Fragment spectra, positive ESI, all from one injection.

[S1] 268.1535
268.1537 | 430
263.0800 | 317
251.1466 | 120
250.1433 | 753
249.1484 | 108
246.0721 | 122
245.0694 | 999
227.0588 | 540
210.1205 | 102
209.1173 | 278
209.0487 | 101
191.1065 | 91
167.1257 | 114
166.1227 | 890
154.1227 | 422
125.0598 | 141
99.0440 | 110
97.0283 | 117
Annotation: Best ion formula, uncertain: C14H22NO4+. This ion alone may not settle the call. Elutes at 184 s.
Peaks: 97.0283: C5H5O2+; 99.0440: C5H7O2+; 125.0598: C7H9O2+; 154.1227: C9H16NO+; 166.1227: C10H16NO+; 191.1065: C12H15O2+ loss of C2H7NO2; 209.1173: C12H17O3+ loss of C2H5NO; 250.1433: C14H20NO3+ loss of H2O; 268.1537: C14H22NO4+ (precursor)

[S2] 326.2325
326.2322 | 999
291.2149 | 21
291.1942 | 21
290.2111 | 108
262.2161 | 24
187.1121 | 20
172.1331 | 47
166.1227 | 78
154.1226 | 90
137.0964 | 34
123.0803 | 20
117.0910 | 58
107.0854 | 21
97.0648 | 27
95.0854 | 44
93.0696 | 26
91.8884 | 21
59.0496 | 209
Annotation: Ion C18H32NO4+, likely [M+H]+ of C18H31NO4; structure open. Elutes at 186 s.
Peaks: 59.0496: C3H7O+; 93.0696: C7H9+; 95.0854: C7H11+; 97.0648: C6H9O+; 107.0854: C8H11+; 117.0910: C6H13O2+; 123.0803: C8H11O+; 137.0964: C9H13O+; 154.1226: C9H16NO+; 166.1227: C10H16NO+; 172.1331: C9H18NO2+; 262.2161: C17H28NO+ loss of CH2O2 + H2O; 290.2111: C18H28NO2+ loss of 2 H2O; 326.2322: C18H32NO4+ (precursor)
Possible structures for C18H31NO4 [M+H]+ (probability): O=C(O)CC1(CNCC2(CC(=O)O)CCCCC2)CCCCC1, p=13%; not listed, p=87%

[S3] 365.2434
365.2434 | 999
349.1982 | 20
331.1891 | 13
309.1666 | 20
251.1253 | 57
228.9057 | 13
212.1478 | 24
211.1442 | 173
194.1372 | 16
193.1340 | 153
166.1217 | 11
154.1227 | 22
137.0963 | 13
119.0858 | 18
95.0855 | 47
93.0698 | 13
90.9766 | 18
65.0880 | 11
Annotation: Ion C20H33N2O4+, likely [M+H]+ of C20H32N2O4; structure open. Elutes at 196 s.
Peaks: 93.0698: C7H9+; 95.0855: C7H11+; 119.0858: C9H11+; 137.0963: C9H13O+; 154.1227: C9H16NO+; 193.1340: C11H17N2O+; 211.1442: C11H19N2O2+; 365.2434: C20H33N2O4+ (precursor)

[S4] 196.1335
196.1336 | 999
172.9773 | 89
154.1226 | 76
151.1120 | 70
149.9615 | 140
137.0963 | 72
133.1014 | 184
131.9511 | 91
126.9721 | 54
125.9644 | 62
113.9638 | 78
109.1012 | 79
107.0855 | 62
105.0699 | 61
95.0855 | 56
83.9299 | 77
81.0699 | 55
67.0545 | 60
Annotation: Best ion formula, uncertain: C11H18NO2+. This spectrum alone may not be enough to confirm it. Elutes at 197 s.
Peaks: 67.0545: C5H7+; 81.0699: C6H9+; 95.0855: C7H11+; 105.0699: C8H9+ loss of C3H9NO2; 107.0855: C8H11+ loss of C3H7NO2; 109.1012: C8H13+ loss of C3H5NO2; 133.1014: C10H13+ loss of CH5NO2; 137.0963: C9H13O+ loss of C2H5NO; 151.1120: C10H15O+ loss of CH3NO; 154.1226: C9H16NO+ loss of C2H2O; 196.1336: C11H18NO2+ (precursor)

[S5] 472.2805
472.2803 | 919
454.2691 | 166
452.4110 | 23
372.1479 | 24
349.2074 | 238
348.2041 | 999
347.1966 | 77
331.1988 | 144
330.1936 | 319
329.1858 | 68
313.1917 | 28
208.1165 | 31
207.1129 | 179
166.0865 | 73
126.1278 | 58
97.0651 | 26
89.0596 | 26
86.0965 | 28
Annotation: Best ion formula, uncertain: C26H38N3O5+. This ion alone may not settle the call. Elutes at 197 s.
Peaks: 126.1278: C8H16N+; 166.0865: C9H12NO2+; 207.1129: C11H15N2O2+; 329.1858: C19H25N2O3+; 330.1936: C19H26N2O3+•; 347.1966: C19H27N2O4+; 348.2041: C19H28N2O4+•; 454.2691: C26H36N3O4+ loss of H2O; 472.2803: C26H38N3O5+ (precursor)

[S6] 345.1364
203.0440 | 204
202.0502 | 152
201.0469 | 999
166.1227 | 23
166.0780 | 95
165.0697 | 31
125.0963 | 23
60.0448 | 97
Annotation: Tentatively De(carboxymethoxy) cetirizine acetic acid, O=C(O)CN1CCN(C(c2ccccc2)c2ccc(Cl)cc2)CC1 (C19H21ClN2O2, [M+H]+). Elutes at 198 s.
Peaks: 60.0448: C2H6NO+; 201.0469: C13H10Cl+
Possible structures for C19H21ClN2O2 [M+H]+ (probability): De(carboxymethoxy) cetirizine acetic acid, O=C(O)CN1CCN(C(c2ccccc2)c2ccc(Cl)cc2)CC1, p=52%; not listed, p=48%

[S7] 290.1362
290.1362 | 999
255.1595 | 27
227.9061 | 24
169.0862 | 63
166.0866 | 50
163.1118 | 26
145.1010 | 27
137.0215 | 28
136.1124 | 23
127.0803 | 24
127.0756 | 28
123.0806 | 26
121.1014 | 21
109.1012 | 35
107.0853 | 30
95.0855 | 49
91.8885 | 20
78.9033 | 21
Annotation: Ion C14H21NNaO4+, likely [M+Na]+ of C14H21NO4; structure open. This ion alone may not settle the call. Elutes at 200 s.
Peaks: 95.0855: C7H11+; 107.0853: C8H11+; 109.1012: C8H13+; 121.1014: C9H13+; 123.0806: C8H11O+; 127.0756: C7H11O2+; 136.1124: C9H14N+; 137.0215: C5H6NaO3+; 145.1010: C11H13+; 163.1118: C11H15O+; 166.0866: C9H12NO2+; 169.0862: C9H13O3+; 290.1362: C14H21NNaO4+ (precursor)

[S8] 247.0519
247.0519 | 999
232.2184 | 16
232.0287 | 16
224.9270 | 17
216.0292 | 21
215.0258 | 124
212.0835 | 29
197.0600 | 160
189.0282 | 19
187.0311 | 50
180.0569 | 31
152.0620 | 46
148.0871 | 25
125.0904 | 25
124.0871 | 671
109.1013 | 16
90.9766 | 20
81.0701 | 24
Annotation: Losses from the precursor: CH4O to 215.0258. Elutes at 205 s.

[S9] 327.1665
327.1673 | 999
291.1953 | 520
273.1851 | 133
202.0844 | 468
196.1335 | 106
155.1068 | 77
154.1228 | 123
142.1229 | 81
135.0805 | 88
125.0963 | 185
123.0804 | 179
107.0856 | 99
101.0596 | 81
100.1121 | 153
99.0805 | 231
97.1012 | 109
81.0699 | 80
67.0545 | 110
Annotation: Small ions: 155.1068 C9H15O2+, 154.1228 C9H16NO+, 142.1229 C8H16NO+, 135.0805 C9H11O+, 125.0963 C8H13O+, 123.0804 C8H11O+, 107.0856 C8H11+, 101.0596 C5H9O2+, 100.1121 C6H14N+, 99.0805 C6H11O+, 97.1012 C7H13+, 81.0699 C6H9+, 67.0545 C5H7+. Elutes at 212 s.

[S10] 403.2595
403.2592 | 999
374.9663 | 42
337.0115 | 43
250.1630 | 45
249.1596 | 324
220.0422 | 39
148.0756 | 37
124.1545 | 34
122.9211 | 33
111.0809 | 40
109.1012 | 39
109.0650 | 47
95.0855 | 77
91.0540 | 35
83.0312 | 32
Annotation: Formula candidates: C23H35N2O4+ (score 0.22, explains 57%). Small ions: 111.0809 C7H11O+, 109.1012 C8H13+, 109.0650 C7H9O+, 95.0855 C7H11+, 91.0540 C7H7+. Elutes at 217 s.

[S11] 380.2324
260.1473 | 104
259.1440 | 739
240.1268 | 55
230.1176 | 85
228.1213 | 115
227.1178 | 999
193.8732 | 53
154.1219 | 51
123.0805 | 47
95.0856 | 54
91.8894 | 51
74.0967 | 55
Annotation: Formula candidates: C23H30N3O2+ (score 0.14, explains 64%). Small ions: 95.0856 C7H11+, 74.0967 C4H12N+. Elutes at 217 s.

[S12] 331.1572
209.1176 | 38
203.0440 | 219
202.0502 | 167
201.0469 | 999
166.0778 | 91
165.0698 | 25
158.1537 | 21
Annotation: [M+H]+ of C19H23ClN2O, probably 2-[4-[(4-chlorophenyl)-phenylmethyl]piperazin-1-yl]ethanol, OCCN1CCN(C(c2ccccc2)c2ccc(Cl)cc2)CC1. Class: Benzene and substituted derivatives. Elutes at 220 s.
Peaks: 201.0469: C13H10Cl+ (*C(c1ccccc1)c1ccc(Cl)cc1)
Possible structures for C19H23ClN2O [M+H]+ (probability): 2-[4-[(4-chlorophenyl)-phenylmethyl]piperazin-1-yl]ethanol, OCCN1CCN(C(c2ccccc2)c2ccc(Cl)cc2)CC1, p=73%; not listed, p=27%

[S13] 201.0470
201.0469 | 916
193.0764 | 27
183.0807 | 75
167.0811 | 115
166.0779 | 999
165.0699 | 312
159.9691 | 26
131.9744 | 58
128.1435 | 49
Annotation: Best ion formula, uncertain: C13H10Cl+. This scan alone may not settle the call. Elutes at 222 s.
Peaks: 165.0699: C13H9+ loss of HCl; 166.0779: C13H10+•; 201.0469: C13H10Cl+ (precursor)
Possible structures for C13H11ClO [M+H-H2O]+ (probability): 4-Chlorobenzhydrol, OC(c1ccccc1)c1ccc(Cl)cc1, p=30%; (2-chlorophenyl)(phenyl)methanol, OC(c1ccccc1)c1ccccc1Cl, p=13%; (3-chlorophenyl)-phenylmethanol, OC(c1ccccc1)c1cccc(Cl)c1, p=3%; not listed, p=54%

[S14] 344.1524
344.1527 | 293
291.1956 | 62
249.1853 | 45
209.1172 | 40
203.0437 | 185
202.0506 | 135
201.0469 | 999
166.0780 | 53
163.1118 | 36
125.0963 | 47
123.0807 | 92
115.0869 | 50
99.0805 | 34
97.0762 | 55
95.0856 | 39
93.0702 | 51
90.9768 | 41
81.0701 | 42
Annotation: Formula candidates: C19H23ClN3O+ (score 0.52, explains 66%). The first would be C19H22ClN3O as [M+H]+. If C19H23ClN3O+: main product ions: 201.0469 C13H10Cl+, 125.0963 C8H13O+, 123.0807 C8H11O+, 115.0869 C5H11N2O+, 97.0762 C5H9N2+, 93.0702 C7H9+, 81.0701 C6H9+. Elutes at 222 s.

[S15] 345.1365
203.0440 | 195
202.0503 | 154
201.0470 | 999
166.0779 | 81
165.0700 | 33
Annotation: [M+H]+ of C19H21ClN2O2, probably De(carboxymethoxy) cetirizine acetic acid, O=C(O)CN1CCN(C(c2ccccc2)c2ccc(Cl)cc2)CC1. Class: Benzene and substituted derivatives. Elutes at 225 s.
Peaks: 201.0470: C13H10Cl+ (*C(c1ccccc1)c1ccc(Cl)cc1)
Possible structures for C19H21ClN2O2 [M+H]+ (probability): De(carboxymethoxy) cetirizine acetic acid, O=C(O)CN1CCN(C(c2ccccc2)c2ccc(Cl)cc2)CC1, p=77%; not listed, p=23%

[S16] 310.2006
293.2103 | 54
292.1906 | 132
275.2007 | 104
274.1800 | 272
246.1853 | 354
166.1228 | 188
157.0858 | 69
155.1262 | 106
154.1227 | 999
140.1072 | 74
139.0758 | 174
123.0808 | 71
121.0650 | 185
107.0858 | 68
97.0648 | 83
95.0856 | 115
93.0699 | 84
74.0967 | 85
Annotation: Best ion formula, uncertain: C17H28NO4+. Elutes at 233 s.
Peaks: 74.0967: C4H12N+; 93.0699: C7H9+; 95.0856: C7H11+; 97.0648: C6H9O+; 107.0858: C8H11+; 121.0650: C8H9O+; 123.0808: C8H11O+; 139.0758: C8H11O2+; 140.1072: C8H14NO+; 154.1227: C9H16NO+; 157.0858: C8H13O3+; 166.1228: C10H16NO+; 246.1853: C16H24NO+ loss of CH2O2 + H2O; 274.1800: C17H24NO2+ loss of 2 H2O; 292.1906: C17H26NO3+ loss of H2O

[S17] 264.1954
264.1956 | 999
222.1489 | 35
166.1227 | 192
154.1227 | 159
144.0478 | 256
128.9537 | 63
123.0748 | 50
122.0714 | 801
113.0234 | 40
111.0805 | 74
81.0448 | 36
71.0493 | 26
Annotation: Ion formula C16H26NO2+; adduct and structure open. This scan alone may not settle the call. Elutes at 234 s.

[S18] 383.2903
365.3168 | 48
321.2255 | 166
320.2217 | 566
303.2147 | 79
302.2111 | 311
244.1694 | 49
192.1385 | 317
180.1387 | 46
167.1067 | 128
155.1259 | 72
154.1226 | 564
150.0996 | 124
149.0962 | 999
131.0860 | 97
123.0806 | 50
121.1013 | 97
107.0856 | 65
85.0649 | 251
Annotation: Best ion formula, uncertain: C21H39N2O4+. Elutes at 235 s.
Peaks: 85.0649: C5H9O+; 107.0856: C8H11+; 121.1013: C9H13+; 123.0806: C8H11O+; 131.0860: C10H11+; 149.0962: C10H13O+; 154.1226: C9H16NO+; 167.1067: C10H15O2+; 180.1387: C11H18NO+; 192.1385: C12H18NO+; 302.2111: C19H28NO2+ loss of C2H11NO2; 320.2217: C19H30NO3+ loss of C2H9NO

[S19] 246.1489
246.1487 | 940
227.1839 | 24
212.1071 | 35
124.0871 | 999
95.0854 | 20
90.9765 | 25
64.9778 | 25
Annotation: Best ion formula, uncertain: C15H20NO2+. This ion alone may not settle the call. Elutes at 242 s.

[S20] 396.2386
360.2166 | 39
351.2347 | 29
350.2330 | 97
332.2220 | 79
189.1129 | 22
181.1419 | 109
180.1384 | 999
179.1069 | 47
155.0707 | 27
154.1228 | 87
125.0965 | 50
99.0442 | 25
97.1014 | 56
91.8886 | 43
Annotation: Best ion formula, uncertain: C21H34NO6+. Elutes at 243 s.
Peaks: 97.1014: C7H13+; 125.0965: C8H13O+; 154.1228: C9H16NO+; 179.1069: C11H15O2+; 180.1384: C11H18NO+; 332.2220: C20H30NO3+ loss of CH2O2 + H2O; 350.2330: C20H32NO4+ loss of CH2O2

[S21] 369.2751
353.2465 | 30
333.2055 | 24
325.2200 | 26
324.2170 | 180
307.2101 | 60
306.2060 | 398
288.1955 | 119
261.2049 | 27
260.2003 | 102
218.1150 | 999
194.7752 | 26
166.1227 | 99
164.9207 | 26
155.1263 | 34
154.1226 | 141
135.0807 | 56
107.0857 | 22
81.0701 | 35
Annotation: Losses from the precursor: C2H7N to 324.2170. Small ions: 166.1227 C10H16NO+, 154.1226 C9H16NO+, 135.0807 C9H11O+. Elutes at 245 s.

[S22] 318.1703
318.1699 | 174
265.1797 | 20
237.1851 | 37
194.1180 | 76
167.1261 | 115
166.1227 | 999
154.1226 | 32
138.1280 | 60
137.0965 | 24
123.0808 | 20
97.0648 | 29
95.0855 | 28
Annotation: Best ion formula, uncertain: C18H24NO4+. Elutes at 245 s.
Peaks: 138.1280: C9H16N+; 166.1227: C10H16NO+; 194.1180: C11H16NO2+; 318.1699: C18H24NO4+ (precursor)

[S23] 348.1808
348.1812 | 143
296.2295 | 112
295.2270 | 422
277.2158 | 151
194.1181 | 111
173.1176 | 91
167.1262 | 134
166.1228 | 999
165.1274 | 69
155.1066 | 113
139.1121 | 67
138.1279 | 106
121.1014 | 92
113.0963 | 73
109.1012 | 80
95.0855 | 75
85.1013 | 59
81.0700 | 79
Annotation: Small ions: 173.1176 C9H17O3+, 166.1228 C10H16NO+, 165.1274 C11H17O+, 155.1066 C9H15O2+, 139.1121 C9H15O+, 138.1279 C9H16N+, 121.1014 C9H13+, 113.0963 C7H13O+, 109.1012 C8H13+, 95.0855 C7H11+, 85.1013 C6H13+, 81.0700 C6H9+. Elutes at 245 s.

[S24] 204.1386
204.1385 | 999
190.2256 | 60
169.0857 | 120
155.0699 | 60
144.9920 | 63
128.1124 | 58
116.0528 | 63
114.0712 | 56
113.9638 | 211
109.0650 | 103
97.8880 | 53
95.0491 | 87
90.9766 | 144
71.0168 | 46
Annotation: Small ions: 109.0650 C7H9O+, 95.0491 C6H7O+. Elutes at 251 s.

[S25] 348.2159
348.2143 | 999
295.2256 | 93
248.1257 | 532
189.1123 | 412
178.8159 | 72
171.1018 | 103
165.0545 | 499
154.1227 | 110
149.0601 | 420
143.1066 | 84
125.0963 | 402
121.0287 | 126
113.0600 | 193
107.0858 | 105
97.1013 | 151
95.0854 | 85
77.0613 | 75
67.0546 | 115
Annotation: Small ions: 171.1018 C9H15O3+, 154.1227 C9H16NO+, 143.1066 C8H15O2+, 125.0963 C8H13O+, 113.0600 C6H9O2+, 107.0858 C8H11+, 97.1013 C7H13+, 95.0854 C7H11+, 67.0546 C5H7+. Elutes at 261 s.

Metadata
Sample origin: Homo sapiens
Instrument: Q Exactive
Clinical group: schizophrenia
Material: stool
Method: positive mode, Q Exactive
Title: Schizophrenia and aging study
